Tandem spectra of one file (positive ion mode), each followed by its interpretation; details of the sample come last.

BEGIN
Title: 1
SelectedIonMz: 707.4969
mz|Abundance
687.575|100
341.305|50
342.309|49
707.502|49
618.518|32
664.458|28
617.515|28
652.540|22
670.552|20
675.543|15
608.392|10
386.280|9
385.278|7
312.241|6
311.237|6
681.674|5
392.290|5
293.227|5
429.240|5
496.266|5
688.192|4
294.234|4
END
Tentative composition C43H72KO5+. This ion alone may not settle the call. Eluted at 8.0 min.

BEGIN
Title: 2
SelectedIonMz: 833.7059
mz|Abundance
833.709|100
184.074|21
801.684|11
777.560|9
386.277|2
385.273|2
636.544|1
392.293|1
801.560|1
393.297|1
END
Tentative composition C47H98N2O7P+. A better scan would help confirm this. Eluted at 7.9 min.
Peaks:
  184.074 = C5H15NO4P+
  392.293 = C20H43NO4P+
  801.684 = C46H94N2O6P+ loss of CH4O
  833.709 = C47H98N2O7P+ precursor

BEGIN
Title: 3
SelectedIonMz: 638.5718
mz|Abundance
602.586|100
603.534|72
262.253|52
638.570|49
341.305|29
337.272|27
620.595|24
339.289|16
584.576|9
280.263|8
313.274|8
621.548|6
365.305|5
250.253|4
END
Composition C39H76NO5+; not identified further. Likely class: Glycerolipids. Eluted at 8.1 min.
Peaks:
  250.253 = C17H32N+
  262.253 = C18H32N+
  280.263 = C18H34NO+
  313.274 = C19H37O3+
  339.289 = C21H39O3+
  341.305 = C21H41O3+
  365.305 = C23H41O3+
  603.534 = C39H71O4+ loss of H2O + NH3
  621.548 = C39H73O5+ loss of NH3
  638.570 = C39H76NO5+ precursor

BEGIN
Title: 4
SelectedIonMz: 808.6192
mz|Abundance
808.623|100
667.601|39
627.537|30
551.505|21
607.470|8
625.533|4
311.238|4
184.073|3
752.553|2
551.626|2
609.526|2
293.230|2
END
Tentative composition C47H87NO7P+. Likely class: Glycerophospholipids. Eluted at 7.9 min.
Peaks:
  184.073 = C5H15NO4P+
  311.238 = C22H31O+
  551.505 = C35H67O4+
  607.470 = C33H68O7P+
  627.537 = C41H71O4+
  667.601 = C45H79O3+
  808.623 = C47H87NO7P+ precursor

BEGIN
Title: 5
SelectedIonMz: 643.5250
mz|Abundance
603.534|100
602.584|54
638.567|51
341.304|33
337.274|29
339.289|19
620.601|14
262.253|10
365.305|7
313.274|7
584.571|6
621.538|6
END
C39H72NaO5+; most likely C39H72O5 as [M+Na]+. No structure assigned. Eluted at 8.1 min.
Peaks:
  313.274 = C19H37O3+
  341.304 = C21H41O3+

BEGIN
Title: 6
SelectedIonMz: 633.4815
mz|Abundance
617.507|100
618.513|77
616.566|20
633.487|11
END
Tentative composition C37H70KO5+. This ion alone may not settle the call. Some main peaks are unassigned, so the spectrum may be mixed. Eluted at 8.0 min.

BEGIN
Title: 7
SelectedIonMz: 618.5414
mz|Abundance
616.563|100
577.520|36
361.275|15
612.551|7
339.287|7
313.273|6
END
Likely inorganic or metal-containing ion. Eluted at 8.0 min.

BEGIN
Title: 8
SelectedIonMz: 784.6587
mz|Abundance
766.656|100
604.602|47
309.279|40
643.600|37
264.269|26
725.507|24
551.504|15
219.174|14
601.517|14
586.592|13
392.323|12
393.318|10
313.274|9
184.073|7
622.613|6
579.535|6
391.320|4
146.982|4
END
Likely the lipid HexCer 40:1;O2 (C46H89NO8, [M+H]+). Eluted at 7.9 min.
Peaks:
  264.269 = C18H34N+
  309.279 = C20H37O2+
  313.274 = C19H37O3+
  391.320 = C25H43O3+
  393.318 = C28H41O+
  551.504 = C35H67O4+
  579.535 = C37H71O4+
  586.592 = C40H76NO+
  604.602 = C40H78NO2+
  622.613 = C40H80NO3+
  643.600 = C43H79O3+
  766.656 = C46H88NO7+ loss of H2O

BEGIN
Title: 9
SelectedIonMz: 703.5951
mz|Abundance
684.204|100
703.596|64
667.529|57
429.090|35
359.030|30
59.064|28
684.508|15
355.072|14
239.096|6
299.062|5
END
Tentative composition C43H79N2O5+. This ion alone may not settle the call. Some main peaks are unassigned, so the spectrum may be mixed. Eluted at 8.0 min.

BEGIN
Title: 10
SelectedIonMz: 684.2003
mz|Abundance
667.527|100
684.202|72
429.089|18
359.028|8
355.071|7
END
Likely siloxane background ion. A better scan would help confirm this. Eluted at 8.0 min.

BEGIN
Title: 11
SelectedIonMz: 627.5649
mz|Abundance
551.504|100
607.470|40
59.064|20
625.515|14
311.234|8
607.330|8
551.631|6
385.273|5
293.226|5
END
Tentative composition C37H75N2O5+. This ion alone may not settle the call. Eluted at 7.9 min.
Peaks:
  293.226 = C22H29+
  311.234 = C17H31N2O3+
  551.504 = C35H67O4+ loss of C2H8N2O

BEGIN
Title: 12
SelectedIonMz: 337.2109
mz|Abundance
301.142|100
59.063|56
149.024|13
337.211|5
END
Likely metal adduct ion. Eluted at 8.0 min.

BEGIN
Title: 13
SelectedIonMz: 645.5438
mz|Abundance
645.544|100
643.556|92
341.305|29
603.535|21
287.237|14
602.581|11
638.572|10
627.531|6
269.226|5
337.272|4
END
Composition C41H73O5+; not identified further. Eluted at 8.1 min.

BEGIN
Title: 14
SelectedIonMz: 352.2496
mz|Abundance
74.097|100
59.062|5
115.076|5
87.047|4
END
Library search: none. Tentative formulas, best first: C20H34NO4+ (score 0.21, explains 56%). By mass alone: 74.097 C4H12N+. Eluted at 8.0 min.

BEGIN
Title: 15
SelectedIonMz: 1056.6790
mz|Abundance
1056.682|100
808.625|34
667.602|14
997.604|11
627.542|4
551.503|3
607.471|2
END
Likely the lipid PC 54:12 (C62H100NO8P, [M+K]+). This ion alone may not settle the call. Eluted at 7.9 min.
Peaks:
  667.602 = C45H79O3+
  1056.682 = C62H100KNO8P+ precursor

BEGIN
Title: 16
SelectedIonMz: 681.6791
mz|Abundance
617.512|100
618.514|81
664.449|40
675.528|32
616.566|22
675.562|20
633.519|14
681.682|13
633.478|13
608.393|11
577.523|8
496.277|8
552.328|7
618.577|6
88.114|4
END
Likely inorganic or metal-containing ion. Eluted at 8.0 min.

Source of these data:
Organism or sample type: Mus musculus
Method: QTOF positive mode
Sex: male
Time: 1 year old
Material: retinal tissue
Project: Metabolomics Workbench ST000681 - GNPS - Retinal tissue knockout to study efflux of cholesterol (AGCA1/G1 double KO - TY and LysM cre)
